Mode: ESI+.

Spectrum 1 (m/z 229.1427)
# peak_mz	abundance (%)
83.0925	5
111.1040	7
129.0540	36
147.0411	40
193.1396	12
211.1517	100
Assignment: Best ion formula, uncertain: C12H21O4+. This scan alone may not settle the call. Much of the strong signal is not assigned to this ion. Retention 1.4 min.

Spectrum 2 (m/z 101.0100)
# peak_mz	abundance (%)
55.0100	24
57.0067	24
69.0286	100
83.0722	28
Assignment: Likely inorganic or metal-containing ion. This scan alone may not settle the call. Retention 1.5 min.

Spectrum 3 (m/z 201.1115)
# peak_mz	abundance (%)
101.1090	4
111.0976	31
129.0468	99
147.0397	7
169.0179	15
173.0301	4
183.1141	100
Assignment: Best ion formula, uncertain: C10H17O4+. This scan alone may not settle the call. Much of the strong signal is not assigned to this ion. Retention 1.4 min.

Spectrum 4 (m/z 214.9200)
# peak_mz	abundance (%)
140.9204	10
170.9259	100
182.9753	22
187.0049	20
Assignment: Likely inorganic or metal-containing ion. Retention 1.6 min.

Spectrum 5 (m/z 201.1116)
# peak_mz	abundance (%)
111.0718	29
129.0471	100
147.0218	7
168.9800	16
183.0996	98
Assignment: Best ion formula, uncertain: C10H17O4+. This scan alone may not settle the call. Much of the strong signal is not assigned to this ion. Retention 1.3 min.

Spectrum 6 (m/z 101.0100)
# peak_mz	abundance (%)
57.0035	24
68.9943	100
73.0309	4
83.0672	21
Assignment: Likely inorganic or metal-containing ion. This scan alone may not settle the call. Retention 1.5 min.

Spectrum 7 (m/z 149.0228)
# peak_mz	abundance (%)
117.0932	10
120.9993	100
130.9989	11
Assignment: Best ion formula, uncertain: C8H5O3+. This scan alone may not settle the call. Much of the strong signal is not assigned to this ion. Retention 1.4 min.

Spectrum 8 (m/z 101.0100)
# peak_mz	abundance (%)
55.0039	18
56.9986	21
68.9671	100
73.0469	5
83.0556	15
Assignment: Likely inorganic or metal-containing ion. This scan alone may not settle the call. Retention 1.5 min.

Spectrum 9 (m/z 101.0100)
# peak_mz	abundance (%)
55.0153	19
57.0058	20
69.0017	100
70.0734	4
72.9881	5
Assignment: Likely inorganic or metal-containing ion. This scan alone may not settle the call. Retention 1.5 min.

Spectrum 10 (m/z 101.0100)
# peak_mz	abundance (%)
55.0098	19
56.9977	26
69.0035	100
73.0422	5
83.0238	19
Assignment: Likely inorganic or metal-containing ion. This scan alone may not settle the call. Retention 1.5 min.

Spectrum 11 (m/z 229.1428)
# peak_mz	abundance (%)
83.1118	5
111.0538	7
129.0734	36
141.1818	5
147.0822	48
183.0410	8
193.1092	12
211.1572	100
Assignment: Best ion formula, uncertain: C12H21O4+. This scan alone may not settle the call. Much of the strong signal is not assigned to this ion. Retention 1.4 min.

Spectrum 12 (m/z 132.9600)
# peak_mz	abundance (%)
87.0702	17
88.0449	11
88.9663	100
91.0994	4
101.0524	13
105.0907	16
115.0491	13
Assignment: Likely inorganic or metal-containing ion. This scan alone may not settle the call. Retention 1.4 min.

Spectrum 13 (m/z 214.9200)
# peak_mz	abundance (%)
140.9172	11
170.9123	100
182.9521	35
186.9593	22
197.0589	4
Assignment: Likely inorganic or metal-containing ion. Retention 1.6 min.

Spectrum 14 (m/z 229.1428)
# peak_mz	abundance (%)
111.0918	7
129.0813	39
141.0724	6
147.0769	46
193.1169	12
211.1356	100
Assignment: Likely formula C12H20O4 ([M+H]+, ion C12H21O4+). Retention 1.4 min.

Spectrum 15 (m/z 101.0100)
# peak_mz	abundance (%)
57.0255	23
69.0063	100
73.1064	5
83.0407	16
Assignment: Likely inorganic or metal-containing ion. This scan alone may not settle the call. Retention 1.5 min.

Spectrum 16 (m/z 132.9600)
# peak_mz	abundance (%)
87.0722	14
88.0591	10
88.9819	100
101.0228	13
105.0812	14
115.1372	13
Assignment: Likely inorganic or metal-containing ion. This scan alone may not settle the call. Retention 1.4 min.

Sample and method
Sample origin: Homo sapiens
Instrument: LTQ Orbitrap Velos (Thermo Scientific)
Material: maternal plasma
Study: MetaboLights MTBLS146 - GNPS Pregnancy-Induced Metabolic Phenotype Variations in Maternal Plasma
Keywords: Homo sapiens
Repository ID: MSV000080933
